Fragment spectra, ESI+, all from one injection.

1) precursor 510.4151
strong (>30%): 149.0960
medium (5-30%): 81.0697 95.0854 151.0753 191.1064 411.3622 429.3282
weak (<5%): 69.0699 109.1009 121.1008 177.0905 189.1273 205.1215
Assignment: Tentative formulas, best first: C30H56NO5+ (90% of fragment height). Under C30H56NO5+: fragment formulas: 411.3622 C29H47O+, 191.1064 C12H15O2+, 189.1273 C13H17O+, 151.0753 C9H11O2+, 149.0960 C10H13O+, 95.0854 C7H11+, 81.0697 C6H9+. tR 469 s.

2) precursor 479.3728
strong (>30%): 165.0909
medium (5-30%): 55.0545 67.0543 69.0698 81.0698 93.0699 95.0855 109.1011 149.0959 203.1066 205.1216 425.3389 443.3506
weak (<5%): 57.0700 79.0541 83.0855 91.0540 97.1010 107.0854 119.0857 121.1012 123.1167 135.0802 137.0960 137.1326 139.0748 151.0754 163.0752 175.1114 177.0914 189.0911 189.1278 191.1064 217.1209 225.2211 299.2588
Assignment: Tentatively Cc1c(C)c2c(c(C)c1O)CCC(C)(CCCC(C)CCCC(C)(O)CCC(O)C(C)(C)O)O2 or a related isomer (C29H50O5, [M+H]+). Confidence 0.51. tR 467 s.
Possible structures for C29H50O5 [M+H]+ (probability): 12% Cc1c(C)c2c(c(C)c1O)CCC(C)(CCCC(C)CCCC(C)(O)CCC(O)C(C)(C)O)O2; 6% CCC(O)C(O)CCC(C)(O)CCCC(C)CCCC1(C)CCc2c(C)c(O)c(C)c(C)c2O1; 4% Cc1c(C)c2c(c(C)c1O)CCC(C)(CCCC(CO)CCCC(CO)CCCC(C)CO)O2; 78% none of these
Peak assignments: 443.3506: C29H47O3+ (2 H2O lost); 299.2588: C18H35O3+ (C11H16O2 lost); 205.1216: C13H17O2+; 203.1066: C13H15O2+; 191.1064: C12H15O2+; 177.0914: C11H13O2+; 165.0909: C10H13O2+; 149.0959: C10H13O+; 137.1326: C10H17+; 137.0960: C9H13O+; 123.1167: C9H15+; 109.1011: C8H13+; 95.0855: C7H11+; 93.0699: C7H9+; 83.0855: C6H11+; 81.0698: C6H9+; 69.0698: C5H9+; 67.0543: C5H7+; 57.0700: C4H9+; 55.0545: C4H7+

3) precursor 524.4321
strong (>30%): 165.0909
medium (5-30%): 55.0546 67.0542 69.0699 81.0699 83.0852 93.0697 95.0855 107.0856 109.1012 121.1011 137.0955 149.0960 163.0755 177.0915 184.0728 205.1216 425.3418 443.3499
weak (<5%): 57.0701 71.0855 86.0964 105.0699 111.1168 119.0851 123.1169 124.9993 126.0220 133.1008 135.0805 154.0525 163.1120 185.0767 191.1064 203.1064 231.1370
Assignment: Likely formula C31H54O5 ([M+NH4]+, ion C31H58NO5+). Confidence 0.85. tR 465 s.
Peak assignments: 443.3499: C29H47O3+ (C2H11NO2 lost); 425.3418: C29H45O2+ (C2H13NO3 lost); 205.1216: C13H17O2+; 203.1064: C13H15O2+; 191.1064: C12H15O2+; 184.0728: C9H12O4+•; 177.0915: C11H13O2+; 165.0909: C10H13O2+; 163.0755: C10H11O2+; 149.0960: C10H13O+; 137.0955: C9H13O+; 121.1011: C9H13+; 111.1168: C8H15+; 109.1012: C8H13+; 107.0856: C8H11+; 95.0855: C7H11+; 93.0697: C7H9+; 83.0852: C6H11+; 81.0699: C6H9+; 69.0699: C5H9+; 67.0542: C5H7+; 57.0701: C4H9+; 55.0546: C4H7+

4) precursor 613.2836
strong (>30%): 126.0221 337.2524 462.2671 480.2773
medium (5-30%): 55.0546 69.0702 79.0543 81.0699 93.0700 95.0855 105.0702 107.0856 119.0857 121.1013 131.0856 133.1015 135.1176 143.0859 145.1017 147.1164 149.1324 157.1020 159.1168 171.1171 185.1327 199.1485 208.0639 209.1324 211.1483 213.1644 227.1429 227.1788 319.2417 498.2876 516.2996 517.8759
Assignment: Tentative composition C26H49N2O10S2+. Class: Steroids and steroid derivatives. This scan alone may not settle the call. Confidence 0.84. tR 473 s.
Peak assignments: 516.2996: C26H46NO7S+ (H3NO3S lost); 227.1788: C17H23+; 227.1429: C16H19O+; 213.1644: C16H21+; 211.1483: C16H19+; 208.0639: C7H14NO4S+; 199.1485: C15H19+; 185.1327: C14H17+; 171.1171: C13H15+; 159.1168: C12H15+; 157.1020: C12H13+; 149.1324: C11H17+; 147.1164: C11H15+; 145.1017: C11H13+; 143.0859: C11H11+; 135.1176: C10H15+; 133.1015: C10H13+; 131.0856: C10H11+; 126.0221: C2H8NO3S+; 121.1013: C9H13+; 119.0857: C9H11+; 107.0856: C8H11+; 105.0702: C8H9+; 95.0855: C7H11+; 93.0700: C7H9+; 81.0699: C6H9+; 79.0543: C6H7+; 69.0702: C5H9+; 55.0546: C4H7+

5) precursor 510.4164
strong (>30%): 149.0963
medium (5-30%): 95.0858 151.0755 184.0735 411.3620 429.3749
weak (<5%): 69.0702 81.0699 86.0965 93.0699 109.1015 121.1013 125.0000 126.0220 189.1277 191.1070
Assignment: Tentative formulas, best first: C30H56NO5+ (86% of fragment height). Under C30H56NO5+: main product ions: 411.3620 C29H47O+, 189.1277 C13H17O+, 151.0755 C9H11O2+, 149.0963 C10H13O+, 95.0858 C7H11+, 81.0699 C6H9+. tR 473 s.

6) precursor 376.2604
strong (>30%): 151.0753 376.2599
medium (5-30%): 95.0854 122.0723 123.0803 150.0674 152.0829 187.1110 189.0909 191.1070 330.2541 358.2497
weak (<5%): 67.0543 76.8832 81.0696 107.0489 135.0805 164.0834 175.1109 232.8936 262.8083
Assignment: Likely formula C21H33N3O3 ([M+H]+, ion C21H34N3O3+). Confidence 0.71. tR 470 s.
Peak assignments: 376.2599: precursor; 358.2497: C21H32N3O2+ (H2O lost); 330.2541: C20H32N3O+ (CH2O2 lost); 191.1070: C12H15O2+ (C9H19N3O lost); 189.0909: C12H13O2+ (C9H21N3O lost); 187.1110: C13H15O+ (C8H19N3O2 lost); 151.0753: C9H11O2+; 150.0674: C9H10O2+•; 135.0805: C9H11O+; 123.0803: C8H11O+; 107.0489: C7H7O+; 95.0854: C7H11+; 67.0543: C5H7+

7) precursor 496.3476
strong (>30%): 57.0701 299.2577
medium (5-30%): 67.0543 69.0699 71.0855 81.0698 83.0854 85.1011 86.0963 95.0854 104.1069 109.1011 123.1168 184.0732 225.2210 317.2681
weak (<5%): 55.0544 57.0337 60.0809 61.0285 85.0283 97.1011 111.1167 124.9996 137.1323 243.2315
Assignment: Probably MGMG 15:0, C24H46O9, as [M+NH4]+. Confidence 0.71. tR 467 s.
Peak assignments: 317.2681: C18H37O4+ (C6H13NO5 lost); 299.2577: C18H35O3+ (C6H15NO6 lost); 243.2315: C15H31O2+; 225.2210: C15H29O+; 184.0732: C9H12O4+•; 123.1168: C9H15+; 109.1011: C8H13+; 97.1011: C7H13+; 95.0854: C7H11+; 85.1011: C6H13+; 83.0854: C6H11+; 81.0698: C6H9+; 71.0855: C5H11+; 69.0699: C5H9+; 67.0543: C5H7+; 57.0701: C4H9+; 57.0337: C3H5O+

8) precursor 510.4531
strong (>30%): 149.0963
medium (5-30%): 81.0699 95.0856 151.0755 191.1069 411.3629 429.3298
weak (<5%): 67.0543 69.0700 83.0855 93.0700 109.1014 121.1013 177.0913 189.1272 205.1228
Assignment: Tentative formulas, best first: C31H60NO4+ (93% of fragment height). Under C31H60NO4+: main product ions: 411.3629 C29H47O+, 191.1069 C12H15O2+, 177.0913 C11H13O2+, 151.0755 C9H11O2+, 149.0963 C10H13O+, 95.0856 C7H11+, 81.0699 C6H9+, 69.0700 C5H9+. tR 471 s.

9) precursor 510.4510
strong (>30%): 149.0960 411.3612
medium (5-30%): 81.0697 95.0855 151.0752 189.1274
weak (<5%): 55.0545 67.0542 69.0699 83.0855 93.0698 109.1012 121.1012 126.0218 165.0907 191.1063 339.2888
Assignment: Tentative composition C31H60NO4+. Confidence 0.59. tR 467 s.
Peak assignments: 411.3612: C29H47O+ (C2H13NO3 lost); 189.1274: C13H17O+; 151.0752: C9H11O2+; 149.0960: C10H13O+; 95.0855: C7H11+; 81.0697: C6H9+; 69.0699: C5H9+

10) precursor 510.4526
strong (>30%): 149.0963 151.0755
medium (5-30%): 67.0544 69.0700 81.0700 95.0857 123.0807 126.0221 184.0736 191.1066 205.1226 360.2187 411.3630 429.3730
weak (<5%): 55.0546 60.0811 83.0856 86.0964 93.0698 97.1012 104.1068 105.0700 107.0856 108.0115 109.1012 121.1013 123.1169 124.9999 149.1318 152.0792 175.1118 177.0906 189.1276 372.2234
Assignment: Tentative formulas, best first: C31H60NO4+ (88% of fragment height). Under C31H60NO4+: assigned ions: 429.3730 C29H49O2+, 411.3630 C29H47O+, 205.1226 C13H17O2+, 191.1066 C12H15O2+, 189.1276 C13H17O+, 177.0906 C11H13O2+, 151.0755 C9H11O2+, 149.0963 C10H13O+, 123.0807 C8H11O+, 121.1013 C9H13+, 109.1012 C8H13+, 104.1068 C5H14NO+, 95.0857 C7H11+, 93.0698 C7H9+, 86.0964 C5H12N+, 83.0856 C6H11+, 81.0700 C6H9+, 69.0700 C5H9+, 67.0544 C5H7+, 55.0546 C4H7+. tR 475 s.

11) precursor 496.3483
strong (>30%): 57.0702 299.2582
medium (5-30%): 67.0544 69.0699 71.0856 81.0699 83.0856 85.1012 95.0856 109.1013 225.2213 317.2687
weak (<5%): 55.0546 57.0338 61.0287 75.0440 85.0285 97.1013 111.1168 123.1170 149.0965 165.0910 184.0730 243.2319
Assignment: Probably MGMG 15:0, C24H46O9, as [M+NH4]+. Confidence 0.71. tR 475 s.
Peak assignments: 317.2687: C18H37O4+ (C6H13NO5 lost); 299.2582: C18H35O3+ (C6H15NO6 lost); 225.2213: C15H29O+; 149.0965: C10H13O+; 109.1013: C8H13+; 95.0856: C7H11+; 85.1012: C6H13+; 83.0856: C6H11+; 81.0699: C6H9+; 71.0856: C5H11+; 69.0699: C5H9+; 67.0544: C5H7+; 57.0702: C4H9+

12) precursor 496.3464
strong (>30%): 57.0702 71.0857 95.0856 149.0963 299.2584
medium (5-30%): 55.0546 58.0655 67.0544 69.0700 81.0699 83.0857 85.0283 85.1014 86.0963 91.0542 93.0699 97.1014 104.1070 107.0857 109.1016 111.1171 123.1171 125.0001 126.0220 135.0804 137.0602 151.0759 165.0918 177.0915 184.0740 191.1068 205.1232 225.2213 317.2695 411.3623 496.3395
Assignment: Tentative composition C24H50NO9+. Confidence 0.86. tR 471 s.
Peak assignments: 317.2695: C18H37O4+ (C6H13NO5 lost); 299.2584: C18H35O3+ (C6H15NO6 lost); 225.2213: C15H29O+; 205.1232: C13H17O2+; 191.1068: C12H15O2+; 177.0915: C11H13O2+; 165.0918: C10H13O2+; 151.0759: C9H11O2+; 149.0963: C10H13O+; 137.0602: C8H9O2+; 135.0804: C9H11O+; 123.1171: C9H15+; 111.1171: C8H15+; 109.1016: C8H13+; 107.0857: C8H11+; 97.1014: C7H13+; 95.0856: C7H11+; 93.0699: C7H9+; 91.0542: C7H7+; 85.1014: C6H13+; 85.0283: C4H5O2+; 83.0857: C6H11+; 81.0699: C6H9+; 71.0857: C5H11+; 69.0700: C5H9+; 67.0544: C5H7+; 57.0702: C4H9+; 55.0546: C4H7+

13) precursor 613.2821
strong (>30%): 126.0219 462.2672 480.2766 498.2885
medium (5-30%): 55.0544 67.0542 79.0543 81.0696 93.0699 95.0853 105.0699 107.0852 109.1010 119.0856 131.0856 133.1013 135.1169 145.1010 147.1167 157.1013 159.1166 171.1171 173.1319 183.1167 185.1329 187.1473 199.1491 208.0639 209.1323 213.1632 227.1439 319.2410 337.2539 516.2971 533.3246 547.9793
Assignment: Ion formula C26H49N2O10S2+; adduct and structure open. Confidence 0.97. tR 469 s.
Peak assignments: 533.3246: C26H49N2O7S+ (SO3 lost); 516.2971: C26H46NO7S+ (H3NO3S lost); 337.2539: C24H33O+; 227.1439: C16H19O+; 213.1632: C16H21+; 208.0639: C7H14NO4S+; 187.1473: C14H19+; 185.1329: C14H17+; 183.1167: C14H15+; 173.1319: C13H17+; 171.1171: C13H15+; 159.1166: C12H15+; 157.1013: C12H13+; 147.1167: C11H15+; 145.1010: C11H13+; 135.1169: C10H15+; 133.1013: C10H13+; 131.0856: C10H11+; 126.0219: C2H8NO3S+; 119.0856: C9H11+; 109.1010: C8H13+; 107.0852: C8H11+; 105.0699: C8H9+; 95.0853: C7H11+; 93.0699: C7H9+; 81.0696: C6H9+; 79.0543: C6H7+; 67.0542: C5H7+; 55.0544: C4H7+

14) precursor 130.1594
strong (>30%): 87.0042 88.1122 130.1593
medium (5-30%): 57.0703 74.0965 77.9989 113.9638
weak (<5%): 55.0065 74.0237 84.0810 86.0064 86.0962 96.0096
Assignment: Ion formula C8H20N+; adduct and structure open. tR 474 s.

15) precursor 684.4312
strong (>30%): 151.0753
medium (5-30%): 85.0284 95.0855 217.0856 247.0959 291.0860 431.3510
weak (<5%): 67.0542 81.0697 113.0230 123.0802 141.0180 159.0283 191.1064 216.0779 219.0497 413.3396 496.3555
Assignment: Likely formula C36H58O11 ([M+NH4]+, ion C36H62NO11+). This scan alone may not settle the call. Confidence 0.73. tR 466 s.
Peak assignments: 431.3510: C28H47O3+; 291.0860: C15H15O6+; 247.0959: C14H15O4+; 217.0856: C13H13O3+; 151.0753: C9H11O2+; 141.0180: C6H5O4+; 123.0802: C8H11O+; 95.0855: C7H11+; 85.0284: C4H5O2+

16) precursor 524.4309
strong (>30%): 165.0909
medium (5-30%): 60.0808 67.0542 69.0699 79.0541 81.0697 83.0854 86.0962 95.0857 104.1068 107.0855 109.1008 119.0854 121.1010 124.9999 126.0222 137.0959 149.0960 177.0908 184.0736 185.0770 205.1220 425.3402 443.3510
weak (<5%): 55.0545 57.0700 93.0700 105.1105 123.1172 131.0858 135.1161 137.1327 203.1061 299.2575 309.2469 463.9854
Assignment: Tentative composition C31H58NO5+. Confidence 0.82. tR 468 s.
Peak assignments: 443.3510: C29H47O3+ (C2H11NO2 lost); 425.3402: C29H45O2+ (C2H13NO3 lost); 205.1220: C13H17O2+; 184.0736: C9H12O4+•; 177.0908: C11H13O2+; 165.0909: C10H13O2+; 149.0960: C10H13O+; 137.1327: C10H17+; 137.0959: C9H13O+; 121.1010: C9H13+; 119.0854: C9H11+; 109.1008: C8H13+; 107.0855: C8H11+; 95.0857: C7H11+; 93.0700: C7H9+; 83.0854: C6H11+; 81.0697: C6H9+; 79.0541: C6H7+; 69.0699: C5H9+; 67.0542: C5H7+; 55.0545: C4H7+

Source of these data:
Organism: Mus musculus
Instrument: Q Exactive
Title: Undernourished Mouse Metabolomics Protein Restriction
